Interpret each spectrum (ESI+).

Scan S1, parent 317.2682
55.055 [33](C4H7+) 57.070 [34](C4H9+) 67.055 [24](C5H7+) 69.070 [99](C5H9+) 71.086 [22](C5H11+) 81.070 [62](C6H9+) 83.086 [94](C6H11+) 93.070 [21](C7H9+) 95.086 [57](C7H11+) 97.101 [100](C7H13+) 105.070 [15](C8H9+) 107.086 [26](C8H11+) 109.101 [42](C8H13+) 111.117 [52](C8H15+) 119.086 [23](C9H11+) 121.101 [32](C9H13+) 123.117 [27](C9H15+) 125.132 [18](C9H17+) 133.101 [34](C10H13+) 135.117 [21](C10H15+) 137.096 [14](C9H13O+) 147.117 [34](C11H15+) 149.133 [23](C11H17+) 151.112 [16](C10H15O+) 159.117 [13](C12H15+) 161.133 [27](C12H17+) 163.148 [18](C12H19+) 165.127 [17](C11H17O+) 175.148 [21] 179.143 [16] 189.164 [14] 245.226 [48](C18H29+) 253.195 [29] 263.237 [45](C18H31O+) 271.205 [35] 299.200 [11]
Annotation: Likely 9,10-Dihydroxystearic acid, CCCCCCCCC(O)C(O)CCCCCCCC(=O)O or a close isomer (C18H36O4, [M+H]+). Elutes at 4.7 min.

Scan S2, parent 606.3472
55.055 [15](C4H7+) 67.055 [16](C5H7+) 69.070 [10](C5H9+) 79.054 [13](C6H7+) 81.034 [8](C5H5O+) 81.070 [20](C6H9+) 83.086 [34](C6H11+) 93.070 [14](C7H9+) 95.049 [9](C6H7O+) 95.086 [18](C7H11+) 97.101 [42](C7H13+) 107.086 [18](C8H11+) 109.101 [17](C8H13+) 111.081 [20](C7H11O+) 119.086 [10](C9H11+) 121.101 [11](C9H13+) 125.096 [65](C8H13O+) 135.080 [10](C9H11O+) 137.096 [9](C9H13O+) 139.076 [9](C8H11O2+) 153.091 [18](C9H13O2+) 157.086 [15](C8H13O3+) 171.102 [16](C9H15O3+) 175.096 [20](C8H15O4+) 189.112 [48](C9H17O4+) 213.112 [41](C11H17O4+) 227.128 [100](C12H19O4+) 228.132 [12] 241.144 [9](C13H21O4+) 245.138 [19](C12H21O5+) 277.216 [13](C18H29O2+) 383.206 [25](C20H31O7+) 397.222 [17](C21H33O7+) 401.217 [37](C20H33O8+) 415.235 [18](C21H35O8+) 447.347 [12](C28H47O4+)
Annotation: Ion formula probably C29H52NO12+. Elutes at 4.7 min.

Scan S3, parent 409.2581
59.061 [3] 67.055 [5](C5H7+) 69.070 [4](C5H9+) 71.086 [5](C5H11+) 79.055 [3](C6H7+) 81.070 [6](C6H9+) 83.086 [4](C6H11+) 91.055 [3](C7H7+) 93.070 [3](C7H9+) 95.086 [7](C7H11+) 97.101 [3](C7H13+) 98.058 [6] 99.081 [4](C6H11O+) 107.085 [5](C8H11+) 109.101 [5](C8H13+) 119.085 [2](C9H11+) 125.096 [4](C8H13O+) 131.086 [2](C10H11+) 133.102 [3](C10H13+) 135.117 [3](C10H15+) 137.096 [4](C9H13O+) 145.102 [3](C11H13+) 151.112 [3](C10H15O+) 158.996 [3] 189.006 [5] 213.043 [4] 245.047 [12] 246.049 [2] 259.063 [3] 269.138 [3](C14H21O5+) 279.158 [4](C16H23O4+) 335.219 [19] 349.146 [7] 369.161 [2] 369.200 [4] 409.258 [100](precursor)
Annotation: Ion formula probably C23H37O6+. Elutes at 4.8 min.

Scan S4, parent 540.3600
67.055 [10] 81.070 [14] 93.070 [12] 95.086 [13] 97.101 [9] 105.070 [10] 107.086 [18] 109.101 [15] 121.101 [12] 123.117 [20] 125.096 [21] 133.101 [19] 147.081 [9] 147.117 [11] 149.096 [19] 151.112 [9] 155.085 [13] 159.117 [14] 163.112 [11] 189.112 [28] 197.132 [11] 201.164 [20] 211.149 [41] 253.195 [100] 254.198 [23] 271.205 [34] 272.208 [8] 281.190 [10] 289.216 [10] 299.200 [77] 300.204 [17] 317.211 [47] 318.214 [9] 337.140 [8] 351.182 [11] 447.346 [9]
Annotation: By mass alone: 159.117 C12H15+, 155.085 C12H11+, 147.117 C11H15+, 133.101 C10H13+, 123.117 C9H15+, 121.101 C9H13+, 109.101 C8H13+, 107.086 C8H11+, 105.070 C8H9+, 97.101 C7H13+, 95.086 C7H11+, 93.070 C7H9+, 81.070 C6H9+, 67.055 C5H7+. No confident formula. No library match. Elutes at 4.7 min.

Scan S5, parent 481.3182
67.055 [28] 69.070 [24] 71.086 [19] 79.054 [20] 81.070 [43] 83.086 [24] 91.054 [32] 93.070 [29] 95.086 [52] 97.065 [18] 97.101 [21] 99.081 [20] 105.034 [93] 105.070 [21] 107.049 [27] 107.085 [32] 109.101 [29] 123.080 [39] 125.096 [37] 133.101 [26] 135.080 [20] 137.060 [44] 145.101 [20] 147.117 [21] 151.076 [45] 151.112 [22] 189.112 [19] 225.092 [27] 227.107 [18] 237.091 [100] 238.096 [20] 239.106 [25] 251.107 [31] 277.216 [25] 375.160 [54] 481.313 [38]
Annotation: By mass alone: 147.117 C11H15+, 145.101 C11H13+, 133.101 C10H13+, 109.101 C8H13+, 107.085 C8H11+, 105.070 C8H9+, 97.101 C7H13+, 95.086 C7H11+, 93.070 C7H9+, 91.054 C7H7+, 83.086 C6H11+, 81.070 C6H9+, 79.054 C6H7+, 71.086 C5H11+, 69.070 C5H9+, 67.055 C5H7+. No confident formula. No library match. Elutes at 4.7 min.

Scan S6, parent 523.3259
55.055 [2](C4H7+) 67.055 [3](C5H7+) 69.070 [2](C5H9+) 71.086 [2](C5H11+) 79.054 [2](C6H7+) 81.070 [4](C6H9+) 83.086 [2](C6H11+) 93.070 [4](C7H9+) 95.086 [4](C7H11+) 97.065 [2](C6H9O+) 97.101 [2](C7H13+) 105.070 [2](C8H9+) 107.086 [3](C8H11+) 109.101 [5](C8H13+) 111.080 [2](C7H11O+) 119.086 [3](C9H11+) 121.101 [3](C9H13+) 125.096 [3](C8H13O+) 131.086 [2](C10H11+) 133.101 [3](C10H13+) 135.081 [2](C9H11O+) 137.096 [2](C9H13O+) 139.112 [2](C9H15O+) 147.080 [2](C10H11O+) 147.117 [2](C11H15+) 165.091 [2](C10H13O2+) 209.079 [2](C9H14NaO4+) 211.094 [31](C9H16NaO4+) 212.097 [3] 299.200 [3](C18H28NaO2+) 317.209 [9](C18H30NaO3+) 335.219 [38](C18H32NaO4+) 336.223 [8] 447.345 [2] 505.313 [3](C27H46NaO7+) 523.325 [100](precursor)
Annotation: Ion C27H48NaO8+, likely [M+Na]+ of C27H48O8; structure open. Elutes at 4.7 min.

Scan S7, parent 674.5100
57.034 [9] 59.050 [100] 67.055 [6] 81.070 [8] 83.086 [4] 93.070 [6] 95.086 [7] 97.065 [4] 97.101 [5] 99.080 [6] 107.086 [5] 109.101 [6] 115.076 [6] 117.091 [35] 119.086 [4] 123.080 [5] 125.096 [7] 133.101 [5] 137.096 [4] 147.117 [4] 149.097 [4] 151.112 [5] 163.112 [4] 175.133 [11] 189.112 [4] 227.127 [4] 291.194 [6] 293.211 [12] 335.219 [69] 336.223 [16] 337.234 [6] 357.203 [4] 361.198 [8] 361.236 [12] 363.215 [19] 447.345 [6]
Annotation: By mass alone: 133.101 C10H13+, 109.101 C8H13+, 107.086 C8H11+, 97.101 C7H13+, 95.086 C7H11+, 93.070 C7H9+, 81.070 C6H9+, 67.055 C5H7+, 59.050 C3H7O+, 57.034 C3H5O+. No confident formula. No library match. Elutes at 4.9 min.

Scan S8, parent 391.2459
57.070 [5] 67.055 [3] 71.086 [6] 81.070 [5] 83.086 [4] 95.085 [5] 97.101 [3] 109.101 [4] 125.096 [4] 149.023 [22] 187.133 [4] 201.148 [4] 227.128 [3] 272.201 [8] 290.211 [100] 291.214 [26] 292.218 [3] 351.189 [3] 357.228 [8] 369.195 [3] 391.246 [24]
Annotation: Ion formula probably C23H35O5+. This scan alone may not settle the call. Elutes at 4.8 min.

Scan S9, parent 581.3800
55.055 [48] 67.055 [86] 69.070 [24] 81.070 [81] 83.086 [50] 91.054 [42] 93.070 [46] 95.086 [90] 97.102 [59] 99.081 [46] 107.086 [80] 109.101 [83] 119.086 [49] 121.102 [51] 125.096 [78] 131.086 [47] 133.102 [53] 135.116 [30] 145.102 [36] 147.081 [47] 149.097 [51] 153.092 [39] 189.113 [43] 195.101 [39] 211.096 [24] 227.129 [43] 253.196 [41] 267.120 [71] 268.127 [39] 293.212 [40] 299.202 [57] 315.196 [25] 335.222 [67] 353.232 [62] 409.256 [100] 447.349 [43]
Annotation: By mass alone: 149.097 C10H13O+, 145.102 C11H13+, 135.116 C10H15+, 133.102 C10H13+, 131.086 C10H11+, 125.096 C8H13O+, 121.102 C9H13+, 119.086 C9H11+, 109.101 C8H13+, 107.086 C8H11+, 99.081 C6H11O+, 97.102 C7H13+, 95.086 C7H11+, 93.070 C7H9+, 91.054 C7H7+, 83.086 C6H11+, 81.070 C6H9+, 69.070 C5H9+, 67.055 C5H7+, 55.055 C4H7+. Candidate ion formulas, none certain: C31H53N2O8+, score 0.13. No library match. Elutes at 4.8 min.

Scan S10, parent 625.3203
67.055 [21](C5H7+) 69.070 [11](C5H9+) 79.055 [15](C6H7+) 81.070 [28](C6H9+) 83.086 [15](C6H11+) 91.054 [11](C7H7+) 93.070 [25](C7H9+) 95.086 [27](C7H11+) 97.101 [31](C7H13+) 105.070 [14](C8H9+) 107.086 [24](C8H11+) 109.101 [29](C8H13+) 121.101 [18](C9H13+) 125.096 [44](C8H13O+) 131.085 [14](C10H11+) 133.101 [12](C10H13+) 135.081 [13](C9H11O+) 147.117 [11](C11H15+) 151.076 [12](C9H11O2+) 151.112 [12](C10H15O+) 155.107 [11](C9H15O2+) 171.102 [11](C9H15O3+) 173.117 [17](C9H17O3+) 189.112 [21](C9H17O4+) 211.094 [70](C9H16NaO4+) 227.128 [43](C12H19O4+) 277.216 [18] 285.185 [11] 293.210 [23] 313.178 [24](C18H26NaO3+) 335.219 [67](C18H32NaO4+) 336.222 [25] 337.235 [31](C18H34NaO4+) 437.214 [48](C21H34NaO8+) 438.218 [14] 625.318 [100](precursor)
Annotation: Ion formula probably C30H50NaO12+. Elutes at 4.8 min.

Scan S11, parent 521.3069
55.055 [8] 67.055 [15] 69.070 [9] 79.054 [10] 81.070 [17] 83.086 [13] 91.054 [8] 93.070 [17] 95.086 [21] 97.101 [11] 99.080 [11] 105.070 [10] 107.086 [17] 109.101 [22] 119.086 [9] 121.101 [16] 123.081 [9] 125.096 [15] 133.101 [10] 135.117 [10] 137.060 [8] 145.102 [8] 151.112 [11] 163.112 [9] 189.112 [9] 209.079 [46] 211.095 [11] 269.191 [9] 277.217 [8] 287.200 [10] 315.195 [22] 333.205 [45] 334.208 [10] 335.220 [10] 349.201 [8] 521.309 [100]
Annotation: By mass alone: 145.102 C11H13+, 135.117 C10H15+, 133.101 C10H13+, 121.101 C9H13+, 119.086 C9H11+, 109.101 C8H13+, 107.086 C8H11+, 105.070 C8H9+, 97.101 C7H13+, 95.086 C7H11+, 93.070 C7H9+, 91.054 C7H7+, 83.086 C6H11+, 81.070 C6H9+, 79.054 C6H7+, 69.070 C5H9+, 67.055 C5H7+, 55.055 C4H7+. No confident formula. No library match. Elutes at 4.8 min.

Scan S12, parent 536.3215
107.086 [5](C8H11+) 161.060 [12](C10H9O2+) 201.091 [4](C13H13O2+) 227.107 [5](C15H15O2+) 283.169 [5](C19H23O2+) 313.179 [5](C20H25O3+) 329.175 [100](C20H25O4+) 330.178 [21]
Annotation: Ion formula probably C29H46NO8+. Elutes at 4.7 min.

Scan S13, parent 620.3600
55.055 [7](C4H7+) 67.055 [8](C5H7+) 69.034 [4](C4H5O+) 69.070 [4] 79.054 [5](C6H7+) 81.070 [8](C6H9+) 83.086 [13](C6H11+) 93.070 [5](C7H9+) 95.086 [7](C7H11+) 97.101 [35](C7H13+) 107.086 [13](C8H11+) 109.101 [7](C8H13+) 111.081 [3] 121.101 [4](C9H13+) 125.096 [55](C8H13O+) 126.099 [3] 135.080 [8](C9H11O+) 143.107 [4](C8H15O2+) 153.091 [17](C9H13O2+) 171.102 [15](C9H15O3+) 189.112 [46](C9H17O4+) 190.116 [4] 227.128 [100](C12H19O4+) 228.131 [10] 245.138 [10](C12H21O5+) 293.210 [4](C18H29O3+) 307.225 [5] 335.219 [7] 379.212 [6] 397.222 [36](C21H33O7+) 398.225 [8] 415.233 [49](C21H35O8+) 416.236 [11] 447.344 [3] 567.318 [5](C30H47O10+) 585.327 [6](C30H49O11+)
Annotation: Ion formula probably C30H54NO12+. Elutes at 4.8 min.

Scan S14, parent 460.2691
55.055 [8](C4H7+) 67.055 [19](C5H7+) 69.070 [10](C5H9+) 71.086 [17](C5H11+) 79.054 [11](C6H7+) 81.070 [24](C6H9+) 83.086 [12](C6H11+) 91.054 [9](C7H7+) 93.070 [15](C7H9+) 95.086 [24](C7H11+) 97.065 [8](C6H9O+) 97.101 [12](C7H13+) 99.081 [13](C6H11O+) 105.070 [8](C8H9+) 107.086 [18](C8H11+) 109.101 [22](C8H13+) 113.060 [11](C6H9O2+) 119.086 [100](C9H11+) 120.089 [9] 121.101 [15](C9H13+) 125.096 [13](C8H13O+) 133.101 [12](C10H13+) 135.081 [28](C9H11O+) 135.117 [9](C10H15+) 137.096 [8](C9H13O+) 149.097 [10](C10H13O+) 151.112 [11](C10H15O+) 155.106 [8](C9H15O2+) 173.117 [9](C9H17O3+) 189.113 [8](C9H17O4+) 225.128 [8](C16H17O+) 262.254 [9](C18H32N+) 280.263 [11](C18H34NO+) 293.210 [13](C18H29O3+) 382.293 [10] 447.346 [8]
Annotation: Ion formula probably C26H38NO6+. Elutes at 4.9 min.
Possible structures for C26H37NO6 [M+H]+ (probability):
- 0.10 Militarinone A, CCC(C)CC(C)C=C(C)C=CC=CC(=O)c1c(O)c(C2(O)CCC(O)CC2)cn(O)c1=O
- 0.90 something else

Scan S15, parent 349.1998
67.055 [36](C5H7+) 81.070 [21](C6H9+) 93.070 [26](C7H9+) 95.086 [24](C7H11+) 105.070 [14](C8H9+) 107.086 [38](C8H11+) 109.101 [100](C8H13+) 119.086 [22](C9H11+) 121.101 [23](C9H13+) 123.117 [31](C9H15+) 133.101 [29](C10H13+) 135.117 [16](C10H15+) 137.096 [33](C9H13O+) 145.101 [15](C11H13+) 147.117 [17](C11H15+) 151.076 [67](C9H11O2+) 151.112 [38](C10H15O+) 165.091 [24](C10H13O2+) 172.133 [22] 179.107 [38](C11H15O2+) 199.148 [15](C15H19+) 201.164 [18](C15H21+) 217.159 [35](C15H21O+) 227.180 [14](C17H23+) 253.195 [29](C19H25+) 259.206 [17](C18H27O+) 269.190 [15](C19H25O+) 271.206 [100](C19H27O+) 287.200 [46](C19H27O2+) 289.216 [15] 299.200 [28] 305.211 [58](C19H29O3+) 306.214 [14] 315.194 [14] 317.211 [24] 333.205 [53]
Annotation: Ion C20H29O5+, likely [M+H]+ of C20H28O5; structure open. Elutes at 4.8 min.

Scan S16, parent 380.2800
55.055 [13](C4H7+) 67.055 [13](C5H7+) 71.086 [12](C5H11+) 81.070 [23](C6H9+) 83.086 [11](C6H11+) 93.070 [23](C7H9+) 95.086 [30](C7H11+) 99.080 [10](C6H11O+) 107.086 [23](C8H11+) 109.101 [23](C8H13+) 119.086 [14](C9H11+) 121.101 [11](C9H13+) 133.101 [13](C10H13+) 135.117 [14](C10H15+) 137.096 [13](C9H13O+) 145.101 [17](C11H13+) 159.117 [10](C12H15+) 163.112 [11](C11H15O+) 167.071 [25](C9H11O3+) 193.123 [12](C12H17O2+) 195.100 [50] 201.164 [31](C15H21+) 203.107 [12](C13H15O2+) 271.206 [11](C19H27O+) 285.184 [18](C19H25O2+) 297.184 [88] 298.191 [100](C20H26O2+•) 299.196 [33] 315.195 [56] 316.199 [24] 317.212 [15](C20H29O3+) 333.204 [11] 335.220 [45](C20H31O4+) 344.185 [18] 345.204 [14] 363.217 [11]
Annotation: Ion formula probably C22H38NO4+. Elutes at 4.7 min.

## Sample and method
Instrument: Q Exactive
Run type: medium control
Material: bedding
Data set: ONR RatStudy
MassIVE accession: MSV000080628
